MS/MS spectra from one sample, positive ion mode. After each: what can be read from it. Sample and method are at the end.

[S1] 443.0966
223.059, 100 C11H11O5+; 190.025, 32 C10H6O4+•; 162.029, 32; 208.037, 30 C10H8O5+•; 107.048, 20 C7H7O+; 163.038, 18 C9H7O3+; 209.046, 13; 327.087, 11 C18H15O6+ loss of C4H4O4
207.026, 10 C10H7O5+; 134.035, 9; 207.061, 9; 153.056, 8; 179.037, 7; 387.102, 7
Assignment: Best ion formula, uncertain: C22H19O10+. Confidence 0.56. Observed at 6.0 min.

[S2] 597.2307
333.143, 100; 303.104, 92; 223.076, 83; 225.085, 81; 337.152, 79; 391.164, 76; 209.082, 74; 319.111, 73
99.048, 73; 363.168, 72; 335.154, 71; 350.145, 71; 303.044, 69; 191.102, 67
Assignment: Best ion formula, uncertain: C32H37O11+. A better scan would help confirm this. Observed at 6.3 min.

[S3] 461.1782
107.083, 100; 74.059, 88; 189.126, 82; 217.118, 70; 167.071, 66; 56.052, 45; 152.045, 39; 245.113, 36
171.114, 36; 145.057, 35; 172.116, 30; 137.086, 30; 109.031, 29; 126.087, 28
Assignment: Low-mass fragments fit 74.059 C3H8NO+. No formula scored well. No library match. Observed at 6.1 min.

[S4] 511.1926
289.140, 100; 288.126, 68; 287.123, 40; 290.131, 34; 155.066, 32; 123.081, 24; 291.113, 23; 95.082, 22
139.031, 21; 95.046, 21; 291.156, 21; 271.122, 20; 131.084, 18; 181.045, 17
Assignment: No formula scored well. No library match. Observed at 5.9 min.

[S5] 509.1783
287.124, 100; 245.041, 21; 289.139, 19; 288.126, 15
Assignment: Formula candidates: C20H33N2O11S+, score 0.14. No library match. Observed at 6.0 min.

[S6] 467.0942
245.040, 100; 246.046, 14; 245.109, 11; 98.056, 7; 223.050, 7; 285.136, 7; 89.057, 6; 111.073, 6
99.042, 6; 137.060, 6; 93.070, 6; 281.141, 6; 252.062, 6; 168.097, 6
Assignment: Low-mass fragments fit 93.070 C7H9+. No formula scored well. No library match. Observed at 5.8 min.

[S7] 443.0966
223.058, 100 C11H11O5+; 209.043, 35 C10H9O5+; 190.025, 30 C10H6O4+•; 208.037, 27; 162.030, 21 C9H6O3+•; 107.048, 16 C7H7O+; 327.080, 15; 207.054, 14
387.100, 13; 163.040, 12; 299.088, 12 C17H15O5+ loss of C5H4O5; 238.062, 10 C15H10O3+•; 153.058, 10; 340.059, 10
Assignment: Best ion formula, uncertain: C22H19O10+. Confidence 0.56. Observed at 6.1 min.

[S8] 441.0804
387.107, 100; 209.044, 92 C10H9O5+; 413.082, 56 C21H17O9+ loss of CO; 207.064, 50 C11H11O4+; 383.075, 49 C20H15O8+ loss of C2H2O2; 327.084, 31 C18H15O6+ loss of C4H2O4; 415.099, 30; 385.092, 24 C20H17O8+ loss of C2O2
353.062, 23 C19H13O7+ loss of C3H4O3; 355.077, 21 C19H15O7+ loss of C3H2O3; 395.069, 19; 398.057, 17; 357.103, 14; 354.065, 14
Assignment: Best ion formula, uncertain: C22H17O10+. A better scan would help confirm this. Confidence 0.76. Observed at 6.2 min.

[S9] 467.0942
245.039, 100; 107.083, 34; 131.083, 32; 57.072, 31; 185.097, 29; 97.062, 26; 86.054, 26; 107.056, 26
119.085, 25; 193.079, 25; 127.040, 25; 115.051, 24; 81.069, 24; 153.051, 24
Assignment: Low-mass fragments fit 119.085 C9H11+, 81.069 C6H9+. No formula scored well. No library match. Observed at 6.1 min.

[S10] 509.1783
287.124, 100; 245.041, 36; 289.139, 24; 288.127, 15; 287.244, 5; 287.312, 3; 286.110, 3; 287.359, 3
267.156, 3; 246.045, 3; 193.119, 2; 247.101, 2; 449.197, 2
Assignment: Formula candidates: C20H33N2O11S+, score 0.09. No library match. Observed at 6.1 min.

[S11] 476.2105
81.033, 100 C5H5O+; 167.070, 83 C9H11O3+; 85.028, 16 C4H5O2+; 187.074, 13 C12H11O2+; 190.059, 12; 173.060, 11 C11H9O2+; 107.049, 10 C7H7O+; 205.084, 10 C12H13O3+
145.064, 8 C10H9O+; 219.096, 8; 168.072, 8; 175.074, 8 C11H11O2+; 56.049, 7; 159.081, 7
Assignment: Best ion formula, uncertain: C21H34NO11+. Confidence 0.54. Observed at 5.7 min.

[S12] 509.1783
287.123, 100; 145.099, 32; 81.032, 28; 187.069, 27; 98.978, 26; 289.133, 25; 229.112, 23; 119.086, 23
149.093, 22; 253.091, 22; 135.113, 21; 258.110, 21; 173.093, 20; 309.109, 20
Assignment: Low-mass fragments fit 119.086 C9H11+. No formula scored well. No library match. Observed at 6.1 min.

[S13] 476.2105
167.068, 100; 81.034, 72 C5H5O+; 173.060, 19 C11H9O2+; 145.063, 13 C10H9O+; 85.028, 11 C4H5O2+; 219.098, 11; 107.050, 11 C7H7O+; 117.071, 10 C9H9+
205.087, 10; 190.059, 9; 69.032, 8 C4H5O+; 187.077, 7; 159.077, 7; 90.058, 6
Assignment: Best ion formula, uncertain: C21H34NO11+. Confidence 0.54. Observed at 5.7 min.

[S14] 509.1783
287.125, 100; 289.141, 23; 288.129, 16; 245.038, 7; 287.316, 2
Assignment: Formula candidates: C20H33N2O11S+, score 0.17. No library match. Observed at 5.9 min.

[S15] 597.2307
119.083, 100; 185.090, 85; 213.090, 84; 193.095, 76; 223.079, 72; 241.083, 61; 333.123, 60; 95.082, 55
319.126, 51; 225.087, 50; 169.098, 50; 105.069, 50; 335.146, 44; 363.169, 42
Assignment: Best ion formula, uncertain: C32H37O11+. A better scan would help confirm this. Some main peaks are unassigned, so the spectrum may be mixed. Observed at 6.3 min.

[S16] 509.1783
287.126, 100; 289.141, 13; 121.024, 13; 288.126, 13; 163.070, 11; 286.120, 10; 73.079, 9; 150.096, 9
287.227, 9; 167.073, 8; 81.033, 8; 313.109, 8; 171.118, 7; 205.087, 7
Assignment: No formula scored well. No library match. Observed at 6.0 min.

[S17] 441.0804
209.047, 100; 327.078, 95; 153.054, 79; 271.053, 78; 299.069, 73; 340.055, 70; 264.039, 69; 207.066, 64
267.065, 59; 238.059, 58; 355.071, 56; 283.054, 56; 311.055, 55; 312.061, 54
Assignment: Best ion formula, uncertain: C22H17O10+. A better scan would help confirm this. Observed at 6.1 min.

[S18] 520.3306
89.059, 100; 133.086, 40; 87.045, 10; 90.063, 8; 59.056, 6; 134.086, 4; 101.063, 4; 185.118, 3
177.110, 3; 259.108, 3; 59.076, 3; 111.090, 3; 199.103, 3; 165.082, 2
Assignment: Low-mass fragments fit 89.059 C4H9O2+. No formula scored well. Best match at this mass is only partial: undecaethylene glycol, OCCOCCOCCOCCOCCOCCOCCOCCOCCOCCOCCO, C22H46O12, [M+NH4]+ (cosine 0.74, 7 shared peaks). Observed at 6.2 min.

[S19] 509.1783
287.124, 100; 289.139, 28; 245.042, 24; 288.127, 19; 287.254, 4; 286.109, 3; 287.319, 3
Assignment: Formula candidates: C20H33N2O11S+, score 0.16. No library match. Observed at 5.9 min.

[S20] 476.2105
167.069, 100 C9H11O3+; 81.035, 59; 173.060, 23 C11H9O2+; 85.029, 18 C4H5O2+; 187.075, 15 C12H11O2+; 81.070, 14 C6H9+; 190.059, 13; 159.078, 12
247.093, 10; 145.060, 10; 181.051, 8; 168.072, 8; 205.093, 8; 218.096, 7 C16H12N+
Assignment: Ion C21H34NO11+, likely [M+NH4]+ of C21H30O11; structure open. A better scan would help confirm this. Confidence 0.92. Observed at 5.7 min.

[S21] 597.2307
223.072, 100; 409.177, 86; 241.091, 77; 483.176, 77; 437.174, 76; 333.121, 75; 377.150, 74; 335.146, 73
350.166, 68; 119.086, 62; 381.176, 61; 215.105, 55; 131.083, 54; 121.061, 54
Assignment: Best ion formula, uncertain: C32H37O11+. A better scan would help confirm this. Observed at 6.3 min.

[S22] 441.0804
387.105, 100; 209.044, 81 C10H9O5+; 383.074, 81 C20H15O8+ loss of C2H2O2; 207.064, 74 C11H11O4+; 441.080, 70 C22H17O10+ (precursor); 413.085, 65 C21H17O9+ loss of CO; 353.061, 50 C19H13O7+ loss of C3H4O3; 385.089, 40 C20H17O8+ loss of C2O2
395.071, 39 C21H15O8+ loss of CH2O2; 357.092, 38; 415.100, 33; 327.083, 32 C18H15O6+ loss of C4H2O4; 355.069, 20; 117.052, 19
Assignment: Best ion formula, uncertain: C22H17O10+. Confidence 0.81. Observed at 6.1 min.
Chance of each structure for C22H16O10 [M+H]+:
  COc1cc2c(c3c1OCO3)OC(=O)C1C3C(=O)Oc4c(cc(OC)c5c4OCO5)C3C21, p=0.13
  none of these, p=0.87

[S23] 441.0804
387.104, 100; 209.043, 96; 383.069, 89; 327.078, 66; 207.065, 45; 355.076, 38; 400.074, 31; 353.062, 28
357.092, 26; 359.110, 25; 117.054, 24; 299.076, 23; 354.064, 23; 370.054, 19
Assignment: Best ion formula, uncertain: C22H17O10+. Observed at 6.1 min.

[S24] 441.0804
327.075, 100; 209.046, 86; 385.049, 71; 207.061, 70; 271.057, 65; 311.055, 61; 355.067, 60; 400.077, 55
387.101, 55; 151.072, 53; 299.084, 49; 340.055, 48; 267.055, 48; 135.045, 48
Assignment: Best ion formula, uncertain: C22H17O10+. A better scan would help confirm this. Observed at 6.2 min.

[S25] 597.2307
483.178, 100 C30H27O6+ loss of C2H10O5; 437.170, 85 C29H25O4+ loss of C3H12O7; 465.168, 63 C30H25O5+ loss of C2H12O6; 241.082, 56; 455.183, 54 C29H27O5+ loss of C3H10O6; 223.077, 45; 419.156, 39 C18H27O11+ loss of C14H10; 501.186, 39 C30H29O7+ loss of C2H8O4
333.121, 38; 225.093, 36; 484.184, 35; 409.178, 34; 303.127, 33 C10H23O10+; 473.197, 32
Assignment: Best ion formula, uncertain: C32H37O11+. Confidence 0.79. Observed at 6.3 min.

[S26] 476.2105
167.069, 100 C9H11O3+; 81.034, 63 C5H5O+; 173.058, 30 C11H9O2+; 205.082, 27; 235.095, 18 C13H15O4+; 247.091, 12; 265.107, 12 C14H17O5+; 85.028, 11 C4H5O2+
187.078, 11; 168.076, 10 C9H12O3+•; 190.063, 9 C14H8N+; 219.093, 7; 193.085, 7 C11H13O3+; 97.024, 6
Assignment: Ion C21H34NO11+, likely [M+NH4]+ of C21H30O11; structure open. A better scan would help confirm this. Confidence 0.92. Observed at 5.7 min.

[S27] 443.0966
223.059, 100 C11H11O5+; 190.024, 39 C10H6O4+•; 208.036, 31 C10H8O5+•; 162.029, 28; 107.047, 20 C7H7O+; 163.038, 18 C9H7O3+; 207.030, 16; 209.043, 14 C10H9O5+
207.061, 12; 327.083, 10 C18H15O6+ loss of C4H4O4; 311.052, 9 C17H11O6+ loss of C5H8O4; 238.059, 9; 135.044, 9 C8H7O2+; 387.104, 8 C20H19O8+ loss of C2O2
Assignment: Best ion formula, uncertain: C22H19O10+. Confidence 0.56. Observed at 6.0 min.

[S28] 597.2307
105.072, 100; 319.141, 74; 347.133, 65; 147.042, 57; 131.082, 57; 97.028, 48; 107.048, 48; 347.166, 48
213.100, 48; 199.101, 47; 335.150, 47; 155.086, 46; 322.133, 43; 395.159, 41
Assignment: Best ion formula, uncertain: C32H37O11+. A better scan would help confirm this. Observed at 6.3 min.

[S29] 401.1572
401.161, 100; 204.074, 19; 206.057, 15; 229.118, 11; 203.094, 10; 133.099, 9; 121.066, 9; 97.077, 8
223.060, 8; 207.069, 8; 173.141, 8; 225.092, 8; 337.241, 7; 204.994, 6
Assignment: Low-mass fragments fit 97.077 C5H9N2+. No formula scored well. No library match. Observed at 6.5 min.

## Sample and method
Organism or sample type: Sarcandra hainanensis
MS platform: 6520B Q-TOF LC/MS
Preparation in this study: Plant extract analysed by UPLC-MS/MS on an Agilent 6520B Q-TOF in positive mode, with separate acquisitions for precursor ranges 200-400, 400-600 and 600-1000.
Material: plant extract
Project: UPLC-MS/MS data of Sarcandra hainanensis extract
